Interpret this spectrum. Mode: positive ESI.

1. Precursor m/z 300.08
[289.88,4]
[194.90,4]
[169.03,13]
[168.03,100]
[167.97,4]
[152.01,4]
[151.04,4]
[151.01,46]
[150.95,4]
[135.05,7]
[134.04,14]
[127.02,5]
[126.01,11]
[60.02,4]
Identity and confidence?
[M+H]+ of C10H13N5O4S; a weak lead is Thioguanosine, Nc1nc(S)c2ncn(C3OC(CO)C(O)C3O)c2n1 or something close to it. Estimated probability 0.63. tR 1.1 min.
Ranked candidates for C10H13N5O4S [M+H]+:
  Thioguanosine, Nc1nc(S)c2ncn(C3OC(CO)C(O)C3O)c2n1 (0.43)
  Nc1[nH]c(=S)nc2c1ncn2C1OC(CO)C(O)C1O (0.14)
  Nc1ncnc2c1[nH]c(=S)n2C1OC(CO)C(O)C1O (0.08)
  NSc1ncnc2c1ncn2C1OC(CO)C(O)C1O (0.05)
  something else (0.30)

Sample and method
MS platform: maXis
Sample: extract: methanol; dose: 10 µM; run type: standard
Study: NIH Pharmacologically Active Library
